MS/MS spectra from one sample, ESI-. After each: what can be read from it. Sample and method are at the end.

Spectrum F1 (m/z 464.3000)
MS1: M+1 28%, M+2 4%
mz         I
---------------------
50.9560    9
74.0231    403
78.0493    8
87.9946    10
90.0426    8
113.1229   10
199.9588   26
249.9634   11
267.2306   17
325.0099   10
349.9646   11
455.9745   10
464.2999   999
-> Best ion formula, uncertain: C26H42NO6-. (p = 0.55). Observed at 5.9 min. Energy setting: 30.
Annotated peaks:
- 74.0231 C2H4NO2-
- 267.2306 C17H31O2- (C9H11NO4 lost)
- 464.2999 C26H42NO6- precursor
Ranked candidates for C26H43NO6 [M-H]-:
- CC(CCC(=O)NCC(=O)O)C1CCC2C3CC(O)C4CC(O)CCC4(C)C3CC(O)C12C 0.08
- CC(CCC(=O)NCC(=O)O)C1CCC2C3C(O)CC4CC(O)CCC4(C)C3CC(C)C12O 0.05
- glycohyocholic acid, CC(CCC(=O)NCC(=O)O)C1CCC2C3C(O)C(O)C4CC(O)CCC4(C)C3CCC12C 0.05
- CC12CCC3C(CCC4CCC(O)C(O)C43C)C1CCC2C(CO)CCC(=O)NCC(=O)O 0.05
- CC(CCC(=O)NCC(=O)O)C1CCC2C3(O)CCC4CC(O)CCC4(C)C3CC(O)C12C 0.03
- none of these 0.74

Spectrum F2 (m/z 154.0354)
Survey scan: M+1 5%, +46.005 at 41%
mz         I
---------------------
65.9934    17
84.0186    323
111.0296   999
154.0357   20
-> Best ion formula, uncertain: C4H4N5O2-. (p = 0.52). Observed at 6.0 min. Energy setting: 30.
Ranked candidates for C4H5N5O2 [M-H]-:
- 2,4-diamino-5-nitroso-1H-pyrimidin-6-one, Nc1nc(N)c(N=O)c(=O)[nH]1 0.37
- none of these 0.63

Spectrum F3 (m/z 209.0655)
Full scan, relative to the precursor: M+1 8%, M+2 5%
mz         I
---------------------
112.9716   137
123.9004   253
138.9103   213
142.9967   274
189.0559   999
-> The ion is C7H13O7-. This scan alone may not settle the call. Much of the strong signal is not assigned to this ion. Observed at 5.9 min. Energy setting: 30.

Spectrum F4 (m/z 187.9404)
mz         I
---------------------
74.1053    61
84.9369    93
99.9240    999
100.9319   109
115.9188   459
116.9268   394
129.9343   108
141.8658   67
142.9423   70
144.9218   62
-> Likely inorganic or metal-containing ion. (p = 0.80). Observed at 6.0 min. Energy setting: 30.

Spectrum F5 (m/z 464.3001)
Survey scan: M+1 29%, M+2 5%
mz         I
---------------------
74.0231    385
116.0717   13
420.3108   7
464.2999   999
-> Likely glycocholic acid, CC(CCC(=O)NCC(=O)O)C1CCC2C3C(O)CC4CC(O)CCC4(C)C3CC(O)C12C or a close isomer (C26H43NO6, [M-H]-). Likely class: Steroids and steroid derivatives. (p = 0.75). Observed at 6.0 min. Energy setting: 30.
Annotated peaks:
- 74.0231 C2H4NO2-
- 464.2999 C26H42NO6- precursor
Ranked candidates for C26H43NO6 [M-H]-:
- glycocholic acid, CC(CCC(=O)NCC(=O)O)C1CCC2C3C(O)CC4CC(O)CCC4(C)C3CC(O)C12C 0.07
- CC(CCC(=O)NCC(=O)O)C1CCC2C3CC(O)C4C(O)CCCC4(C)C3CC(O)C12C 0.07
- CC(CCC(=O)NCC(=O)O)C1CCC2C3C(O)CC4CC(O)CCC4(C)C3CC(C)C12O 0.07
- CC(CCC(=O)NCC(=O)O)C1CCC2C3CC(O)C4CC(O)CCC4(C)C3CC(O)C12C 0.07
- glycohyocholic acid, CC(CCC(=O)NCC(=O)O)C1CCC2C3C(O)C(O)C4CC(O)CCC4(C)C3CCC12C 0.07
- none of these 0.65

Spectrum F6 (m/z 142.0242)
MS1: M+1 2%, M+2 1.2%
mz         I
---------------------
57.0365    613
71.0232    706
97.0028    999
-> Best ion formula, uncertain: C4H4N3O3-. This scan alone may not settle the call. (p = 0.68). Observed at 6.0 min. Energy setting: 30.
Annotated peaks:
- 71.0232 C2H3N2O- (C2HNO2 lost)
- 97.0028 C3HN2O2- (CH3NO lost)

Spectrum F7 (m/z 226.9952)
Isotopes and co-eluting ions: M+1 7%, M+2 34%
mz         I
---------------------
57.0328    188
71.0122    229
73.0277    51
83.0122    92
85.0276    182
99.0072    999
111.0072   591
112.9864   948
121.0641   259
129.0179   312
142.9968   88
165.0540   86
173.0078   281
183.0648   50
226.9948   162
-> C6H8ClO7-; most likely C6H9ClO7 as [M-H]-. No structure assigned. (p = 0.80). Observed at 6.0 min. Energy setting: 30.
Annotated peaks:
- 57.0328 C3H5O- (C3H3ClO6 lost)
- 71.0122 C3H3O2- (C3H5ClO5 lost)
- 73.0277 C3H5O2- (C3H3ClO5 lost)
- 83.0122 C4H3O2- (C2H5ClO5 lost)
- 85.0276 C4H5O2- (C2H3ClO5 lost)
- 99.0072 C4H3O3- (C2H5ClO4 lost)
- 111.0072 C5H3O3- (CH5ClO4 lost)
- 112.9864 C4HO4- (C2H7ClO3 lost)
- 129.0179 C5H5O4- (CH3ClO3 lost)
- 142.9968 C5H3O5- (CH5ClO2 lost)
- 173.0078 C6H5O6- (H3ClO lost)
- 226.9948 C6H8ClO7- precursor
Ranked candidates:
- O=C1OC(C(O)CO)C2(O)OC12O as [M+Cl]- 0.08
- 5-[(1S)-1,2-dihydroxyethyl]-4-hydroperoxyoxolane-2,3-dione, O=C1OC(C(O)CO)C(OO)C1=O as [M+Cl]- 0.07
- 5-[(1S)-1,2-dihydroxyethyl]-3,3-dihydroxyoxolane-2,4-dione, O=C1OC(C(O)CO)C(=O)C1(O)O as [M+Cl]- 0.06
- O=C(O)C(O)C(O)C(Cl)C(O)C(=O)O as [M-H]- (in silico) 0.04
- none of these 0.75

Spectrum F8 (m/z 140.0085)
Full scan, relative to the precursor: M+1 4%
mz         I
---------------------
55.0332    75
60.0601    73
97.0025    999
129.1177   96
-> C4H2N3O3-; most likely C4H3N3O3 as [M-H]-. No structure assigned. This scan alone may not settle the call. (p = 0.75). Observed at 6.0 min. Energy setting: 30.
Annotated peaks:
- 97.0025 C3HN2O2- (HNCO lost)

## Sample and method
Mass spectrometer: Thermo Q Exactive Plus Orbitrap
Study design: Jejunal lumen fluid was sampled from one human subject at about 30 minute intervals over 8 hours. Metabolite profiles across time give insight into gastrointestinal function, with diet and acetaminophen intake recorded.
Preparation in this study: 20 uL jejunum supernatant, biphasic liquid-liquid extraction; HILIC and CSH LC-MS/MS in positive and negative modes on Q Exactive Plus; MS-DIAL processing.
Sample: run type: pooled QC; method: HILIC, negative mode; material: Jejunum
Data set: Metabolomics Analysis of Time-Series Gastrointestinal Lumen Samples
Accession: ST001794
